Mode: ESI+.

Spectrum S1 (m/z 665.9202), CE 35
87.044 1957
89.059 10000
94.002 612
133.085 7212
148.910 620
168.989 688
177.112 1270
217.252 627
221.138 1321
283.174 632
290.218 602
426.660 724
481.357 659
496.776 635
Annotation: Unassigned. The spectrum may be mixed. RT = 5.1 min

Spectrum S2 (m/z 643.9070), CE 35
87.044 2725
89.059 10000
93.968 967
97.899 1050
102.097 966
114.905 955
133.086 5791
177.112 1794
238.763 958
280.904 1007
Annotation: Not annotated. The spectrum may be mixed. RT = 5.1 min

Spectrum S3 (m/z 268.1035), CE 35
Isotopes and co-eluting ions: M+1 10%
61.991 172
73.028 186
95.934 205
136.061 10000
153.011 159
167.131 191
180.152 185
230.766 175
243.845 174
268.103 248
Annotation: Likely formula C10H13N5O4 ([M+H]+, ion C10H14N5O4+). Class: Purine nucleosides. Confidence 0.74. RT = 5.1 min.
Annotated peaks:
268.103 = C10H14N5O4+ (precursor)
136.061 = C5H6N5+
Ranked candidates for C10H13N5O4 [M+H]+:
Adenosine, Nc1ncnc2c1ncn2C1OC(CO)C(O)C1O 0.37
2-(hydroxymethyl)-5-(2-imino-1H-purin-9-yl)oxolane-3,4-diol, N=c1nc2c(c[nH]1)ncn2C1OC(CO)C(O)C1O 0.04
2-(6-aminopurin-9-yl)oxane-3,4,5-triol, Nc1ncnc2c1ncn2C1OCC(O)C(O)C1O 0.03
other 0.56

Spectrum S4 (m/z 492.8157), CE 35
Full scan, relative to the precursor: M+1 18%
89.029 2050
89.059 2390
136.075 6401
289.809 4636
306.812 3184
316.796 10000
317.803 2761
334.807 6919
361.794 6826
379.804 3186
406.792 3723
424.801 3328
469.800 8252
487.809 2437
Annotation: Likely inorganic or metal-containing ion. Confidence 0.80. RT = 5.1 min

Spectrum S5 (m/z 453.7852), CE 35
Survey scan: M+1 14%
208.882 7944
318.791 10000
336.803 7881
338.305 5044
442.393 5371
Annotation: Likely inorganic or metal-containing ion. Confidence 0.65. RT = 5.1 min

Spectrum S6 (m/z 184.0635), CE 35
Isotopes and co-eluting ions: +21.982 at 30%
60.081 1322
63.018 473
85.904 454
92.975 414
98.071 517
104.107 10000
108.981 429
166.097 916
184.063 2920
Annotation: Likely formula C5H13NO4S ([M+H]+, ion C5H14NO4S+). Class: Organic sulfuric acids and derivatives. This scan alone may not settle the call. Confidence 0.75. RT = 5.1 min.
Annotated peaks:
184.063 = C5H14NO4S+ (precursor)
104.107 = C5H14NO+ (loss of SO3)
60.081 = C3H10N+
Ranked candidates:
choline sulfate, C[N+](C)(C)CCOS(=O)(=O)[O-] as [M+H]+ 0.34
trimethyl(1-sulfooxyethyl)azanium, CC(OS(=O)(=O)O)[N+](C)(C)C as [M]+ 0.05
other 0.61

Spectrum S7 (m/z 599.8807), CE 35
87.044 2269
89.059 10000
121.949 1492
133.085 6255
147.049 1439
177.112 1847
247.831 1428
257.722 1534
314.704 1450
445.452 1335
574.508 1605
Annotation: Unassigned. The spectrum may be mixed. RT = 5.1 min

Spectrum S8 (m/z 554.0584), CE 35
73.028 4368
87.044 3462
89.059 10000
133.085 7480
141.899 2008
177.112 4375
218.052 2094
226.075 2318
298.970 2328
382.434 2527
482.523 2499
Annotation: No annotation. The spectrum may be mixed. RT = 5.1 min

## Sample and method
Source: Homo sapiens
Instrument: Obitrap ID-X Tribrid
Decomposition stage: Skeletonised
Method: HILIC, positive ESI, metabolomics
Clinical group: deceased body donor
Material: tibial bone
Time: 219 days post-mortem
Dataset: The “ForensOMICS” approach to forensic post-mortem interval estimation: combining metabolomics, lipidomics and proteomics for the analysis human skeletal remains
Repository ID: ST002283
